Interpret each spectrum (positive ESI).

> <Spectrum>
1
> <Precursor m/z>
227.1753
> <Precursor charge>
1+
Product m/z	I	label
52.0044	0.8
85.8928	0.8
100.1114	23.5	C6H14N+ (loss of C6H9NO2)
107.0849	1.1	C8H11+ (loss of C4H12N2O2)
114.0910	2.0	C6H12NO+ (loss of C6H11NO)
116.9658	1.0
128.8519	1.0
131.8227	1.0
149.0596	1.5
152.0284	0.9
153.8185	0.9
171.1169	1.5
181.0865	0.9
199.1114	2.1
209.1342	1.0
209.1639	25.5	C12H21N2O+ (loss of H2O)
216.8917	1.8
221.9042	3.3
227.1754	100.0	precursor
$$$$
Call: Likely formula C12H22N2O2 ([M+H]+, ion C12H23N2O2+). A better scan would help confirm this. (p = 0.78). Retention 14.8 min.

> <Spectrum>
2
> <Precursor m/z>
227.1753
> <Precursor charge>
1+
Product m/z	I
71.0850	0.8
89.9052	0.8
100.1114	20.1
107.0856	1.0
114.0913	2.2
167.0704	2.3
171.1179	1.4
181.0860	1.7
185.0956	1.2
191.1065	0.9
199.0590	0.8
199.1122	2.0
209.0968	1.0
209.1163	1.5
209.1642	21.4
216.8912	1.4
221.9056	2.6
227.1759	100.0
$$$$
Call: Neutral losses: H2O to 209.1642. Ranked ion formulas (unconfirmed): C12H23N2O2+, score 0.87. If C12H23N2O2+: assigned ions: 209.1642 C12H21N2O+, 114.0913 C6H12NO+, 107.0856 C8H11+, 100.1114 C6H14N+. Retention 14.8 min.

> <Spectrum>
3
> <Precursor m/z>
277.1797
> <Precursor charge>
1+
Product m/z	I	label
138.0547	1.2
159.1165	1.9	C12H15+ (loss of C5H10O3)
161.0960	1.5
165.0542	1.8	C9H9O3+ (loss of C8H16)
168.0894	1.0
179.1067	1.5
189.1262	1.2
193.1224	1.3
203.1055	1.1
217.1214	2.1	C14H17O2+ (loss of C3H8O)
221.1164	17.2	C13H17O3+ (loss of C4H8)
231.1371	1.4
235.1684	43.0	C15H23O2+ (loss of C2H2O)
259.1313	3.2
259.1691	1.1
277.1787	100.0	precursor
$$$$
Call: The ion is C17H25O3+. A better scan would help confirm this. (p = 0.97). Retention 14.8 min.

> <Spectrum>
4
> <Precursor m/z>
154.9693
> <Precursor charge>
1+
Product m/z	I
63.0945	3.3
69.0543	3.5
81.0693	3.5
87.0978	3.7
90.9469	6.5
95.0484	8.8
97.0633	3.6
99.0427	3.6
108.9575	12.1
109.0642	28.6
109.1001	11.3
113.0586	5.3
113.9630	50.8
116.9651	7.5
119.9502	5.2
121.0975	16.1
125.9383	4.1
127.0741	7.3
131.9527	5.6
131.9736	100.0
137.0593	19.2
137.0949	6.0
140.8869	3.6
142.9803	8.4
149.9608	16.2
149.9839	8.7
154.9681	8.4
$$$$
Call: Reads as inorganic or metal-containing ion. (p = 0.80). Retention 14.9 min.

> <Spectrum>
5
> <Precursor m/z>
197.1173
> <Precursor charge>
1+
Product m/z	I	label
102.9402	1.7
107.0846	6.2	C8H11+ (loss of C3H6O3)
113.0588	1.8
123.0796	5.0	C8H11O+ (loss of C3H6O2)
133.0996	6.7	C10H13+ (loss of CH2O2 + H2O)
135.1163	23.3	C10H15+ (loss of CH2O3)
137.0588	4.9	C8H9O2+ (loss of C3H8O)
137.0952	4.1	C9H13O+ (loss of C2H4O2)
144.0449	1.8
151.0748	13.3	C9H11O2+ (loss of C2H6O)
151.1106	4.1	C10H15O+ (loss of CH2O2)
155.0925	7.2
161.0954	11.6	C11H13O+ (loss of 2 H2O)
169.0999	3.7
177.9451	2.9
179.0686	3.5
179.1059	53.8	C11H15O2+ (loss of H2O)
188.9143	2.0
197.1161	100.0	precursor
$$$$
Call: Tentatively Loliolide, CC1(C)CC(O)CC2(C)OC(=O)C=C12 (C11H16O3, [M+H]+). Class: Benzofurans. (p = 0.57). Retention 15.1 min.
Candidates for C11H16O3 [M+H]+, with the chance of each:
Loliolide, CC1(C)CC(O)CC2(C)OC(=O)C=C12 57%
not listed 43%

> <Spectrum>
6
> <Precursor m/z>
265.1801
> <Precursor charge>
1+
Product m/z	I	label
69.0693	1.7	C5H9+ (loss of C11H16O3)
78.0683	1.6
78.9601	1.6
95.0846	1.6	C7H11+ (loss of C9H14O3)
146.8764	1.7
149.0959	1.7	C10H13O+ (loss of C6H12O2)
153.0533	2.6	C8H9O3+ (loss of C8H16)
181.0845	2.4	C10H13O3+ (loss of C6H12)
191.0695	3.3
191.1049	3.5	C12H15O2+ (loss of C4H10O)
193.7883	1.6
205.0845	4.3
205.1214	3.0	C13H17O2+ (loss of C3H8O)
209.1165	18.3	C12H17O3+ (loss of C4H8)
219.1004	3.9
219.1367	4.1	C14H19O2+ (loss of C2H6O)
235.0951	1.5
247.1298	6.8
247.1678	2.9	C16H23O2+ (loss of H2O)
258.7234	1.8
265.1784	100.0	precursor
$$$$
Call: Best ion formula, uncertain: C16H25O3+. (p = 0.51). Retention 15.2 min.

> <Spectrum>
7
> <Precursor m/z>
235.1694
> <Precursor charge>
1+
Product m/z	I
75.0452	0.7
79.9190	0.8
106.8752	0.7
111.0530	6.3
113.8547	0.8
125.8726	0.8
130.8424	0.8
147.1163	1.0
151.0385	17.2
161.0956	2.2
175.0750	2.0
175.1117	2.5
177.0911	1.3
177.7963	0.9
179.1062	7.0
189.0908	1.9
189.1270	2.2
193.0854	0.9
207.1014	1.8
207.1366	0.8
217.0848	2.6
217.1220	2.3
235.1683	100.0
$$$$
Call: The ion is C15H23O2+. A better scan would help confirm this. Retention 15.2 min.

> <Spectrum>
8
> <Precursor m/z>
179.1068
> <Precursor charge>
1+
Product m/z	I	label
53.9002	2.1
59.9418	2.2
69.8897	2.1
105.0690	2.9	C8H9+ (loss of C3H6O2)
119.0850	4.1	C9H11+ (loss of C2H4O2)
133.0632	3.6	C9H9O+ (loss of C2H6O)
133.1011	9.2	C10H13+ (loss of CH2O2)
137.0593	7.8	C8H9O2+ (loss of C3H6)
137.0816	28.4
144.9973	2.2
151.0751	8.9	C9H11O2+ (loss of C2H4)
151.1105	5.2	C10H15O+ (loss of CO)
157.9326	1.9
161.0585	4.3
161.0955	10.4	C11H13O+ (loss of H2O)
175.1420	2.0
179.1056	100.0	precursor
$$$$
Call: The ion is C11H15O2+. (p = 1.00). Retention 15.2 min.

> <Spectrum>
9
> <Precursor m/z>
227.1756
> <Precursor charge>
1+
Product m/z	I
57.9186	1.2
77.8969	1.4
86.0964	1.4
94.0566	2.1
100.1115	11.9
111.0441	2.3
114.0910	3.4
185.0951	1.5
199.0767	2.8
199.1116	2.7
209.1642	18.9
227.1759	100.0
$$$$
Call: Neutral losses: H2O to 209.1642. Ranked ion formulas (unconfirmed): C12H23N2O2+, score 0.84. If C12H23N2O2+: main product ions: 209.1642 C12H21N2O+, 114.0910 C6H12NO+, 111.0441 C6H7O2+, 100.1115 C6H14N+, 86.0964 C5H12N+. Retention 15.2 min.

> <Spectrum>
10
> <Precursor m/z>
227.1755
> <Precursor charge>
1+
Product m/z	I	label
90.1103	1.3
100.1114	14.3	C6H14N+ (loss of C6H9NO2)
114.0908	2.5	C6H12NO+ (loss of C6H11NO)
134.9479	1.2
160.9642	1.3
167.0688	1.5
171.1154	2.2
176.8668	1.3
185.0959	1.5
199.1106	3.9
209.1638	17.7	C12H21N2O+ (loss of H2O)
219.0044	1.3
227.1751	100.0	precursor
$$$$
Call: Likely formula C12H22N2O2 ([M+H]+, ion C12H23N2O2+). A better scan would help confirm this. (p = 0.78). Retention 15.2 min.

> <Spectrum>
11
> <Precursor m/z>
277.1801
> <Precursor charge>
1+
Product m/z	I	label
159.1171	1.3
165.0553	2.2
177.0911	1.3
183.1180	1.3
193.1232	1.1
199.8036	0.9
203.1076	1.1
217.1233	1.2
221.1164	13.6	C13H17O3+ (loss of C4H8)
231.1026	1.2
231.1387	1.1
235.1684	43.1	C15H23O2+ (loss of C2H2O)
259.0953	1.0
259.1339	1.4
277.1787	100.0	precursor
$$$$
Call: The ion is C17H25O3+. A better scan would help confirm this. (p = 0.97). Retention 15.3 min.
Candidates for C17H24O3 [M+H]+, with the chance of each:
(2,6-ditert-butyl-4-formylphenyl) acetate, CC(=O)Oc1c(C(C)(C)C)cc(C=O)cc1C(C)(C)C 9%
1-(3,5-ditert-butyl-4-hydroxyphenyl)propane-1,2-dione, CC(=O)C(=O)c1cc(C(C)(C)C)c(O)c(C(C)(C)C)c1 5%
(2,4-ditert-butyl-6-formylphenyl) acetate, CC(=O)Oc1c(C=O)cc(C(C)(C)C)cc1C(C)(C)C 3%
3,5-Di-tert-butyl-4-hydroxycinnamic acid, (E)-, CC(C)(C)c1cc(C=CC(=O)O)cc(C(C)(C)C)c1O 3%
not listed 80%

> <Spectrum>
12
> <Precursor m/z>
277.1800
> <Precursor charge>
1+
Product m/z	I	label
149.1888	1.1
159.0808	1.1
159.1171	2.3	C12H15+ (loss of C5H10O3)
165.0546	2.5	C9H9O3+ (loss of C8H16)
177.1288	1.2
183.1169	1.4
193.1217	1.0
203.1071	1.5
217.1228	1.0
217.1594	1.2
221.1167	15.4	C13H17O3+ (loss of C4H8)
231.1019	1.2
231.1381	1.9
235.1684	43.7	C15H23O2+ (loss of C2H2O)
259.1317	2.0
259.1667	1.2
277.1789	100.0	precursor
$$$$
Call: The ion is C17H25O3+. A better scan would help confirm this. (p = 0.97). Retention 15.3 min.
Candidates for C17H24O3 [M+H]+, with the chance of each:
(3,6-ditert-butyl-2-formylphenyl) acetate, CC(=O)Oc1c(C(C)(C)C)ccc(C(C)(C)C)c1C=O 8%
(2,6-ditert-butyl-4-formylphenyl) acetate, CC(=O)Oc1c(C(C)(C)C)cc(C=O)cc1C(C)(C)C 3%
CC(=O)OC=C1C=C(C(C)(C)C)C(=O)C(C(C)(C)C)=C1 3%
not listed 86%

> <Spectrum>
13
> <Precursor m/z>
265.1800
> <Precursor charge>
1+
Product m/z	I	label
123.0789	4.3	C8H11O+ (loss of C8H14O2)
139.9705	2.3
153.0545	4.0	C8H9O3+ (loss of C8H16)
160.0044	2.3
163.1120	3.0	C11H15O+ (loss of C5H10O2)
175.1556	2.3
175.8638	2.8
177.0902	2.4	C11H13O2+ (loss of C5H12O)
191.1057	4.7	C12H15O2+ (loss of C4H10O)
205.0858	3.9
209.1168	16.9	C12H17O3+ (loss of C4H8)
219.1016	3.0
219.1375	4.6	C14H19O2+ (loss of C2H6O)
247.1329	4.6
265.1784	100.0	precursor
$$$$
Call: Likely formula C16H24O3 ([M+H]+, ion C16H25O3+). (p = 0.72). Retention 15.4 min.

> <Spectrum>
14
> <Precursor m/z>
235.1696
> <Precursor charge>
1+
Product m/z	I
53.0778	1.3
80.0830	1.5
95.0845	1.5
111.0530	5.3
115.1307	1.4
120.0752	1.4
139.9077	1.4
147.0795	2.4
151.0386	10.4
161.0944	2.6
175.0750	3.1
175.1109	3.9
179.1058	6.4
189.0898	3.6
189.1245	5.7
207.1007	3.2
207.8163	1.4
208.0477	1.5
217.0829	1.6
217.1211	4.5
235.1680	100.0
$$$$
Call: The ion is C15H23O2+. A better scan would help confirm this. Retention 15.4 min.

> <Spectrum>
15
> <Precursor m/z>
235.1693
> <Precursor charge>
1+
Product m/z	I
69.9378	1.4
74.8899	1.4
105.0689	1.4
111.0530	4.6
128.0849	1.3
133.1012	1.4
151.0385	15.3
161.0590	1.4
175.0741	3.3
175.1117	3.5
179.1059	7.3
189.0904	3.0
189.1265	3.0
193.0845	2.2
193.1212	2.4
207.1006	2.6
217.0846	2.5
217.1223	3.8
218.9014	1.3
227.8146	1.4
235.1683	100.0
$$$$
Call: The ion is C15H23O2+. A better scan would help confirm this. Retention 15.4 min.

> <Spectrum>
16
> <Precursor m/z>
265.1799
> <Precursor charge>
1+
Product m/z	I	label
60.0083	2.3
61.8854	2.1
66.0142	2.4
72.0285	2.5
99.8875	2.1
100.0574	2.2
104.0361	2.4
111.0791	2.2	C7H11O+ (loss of C9H14O2)
153.0536	4.1	C8H9O3+ (loss of C8H16)
161.0944	2.4	C11H13O+ (loss of C5H12O2)
163.1107	3.8	C11H15O+ (loss of C5H10O2)
168.9574	2.1
177.0900	4.6	C11H13O2+ (loss of C5H12O)
177.1269	2.5	C12H17O+ (loss of C4H8O2)
178.1148	2.2
191.1052	2.8	C12H15O2+ (loss of C4H10O)
205.1201	4.5
209.1160	18.7	C12H17O3+ (loss of C4H8)
219.0995	4.8
219.1378	2.9	C14H19O2+ (loss of C2H6O)
223.2784	2.5
247.1308	6.5
247.1671	3.0	C16H23O2+ (loss of H2O)
265.1785	100.0	precursor
$$$$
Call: Best ion formula, uncertain: C16H25O3+. (p = 0.60). Retention 15.4 min.

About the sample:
Source given for the study: environmental samples
Acquired on: LTQ Orbitrap Elite
Study design: Coastal water and aerosol were sampled near a polluted river mouth and a reference pier to test whether coastal water pollution transfers to the air in sea spray aerosol. Non-targeted LC-MS/MS profiled dissolved organic matter in water and aerosol extracts from several sites.
Material: seawater or river water
Setting: pier ocean water
Method: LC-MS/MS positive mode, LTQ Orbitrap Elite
Latitude and longitude as deposited: 32.58 N, 117.14 W
Extract: PPL solid-phase extraction
Site: Imperial Beach
Project: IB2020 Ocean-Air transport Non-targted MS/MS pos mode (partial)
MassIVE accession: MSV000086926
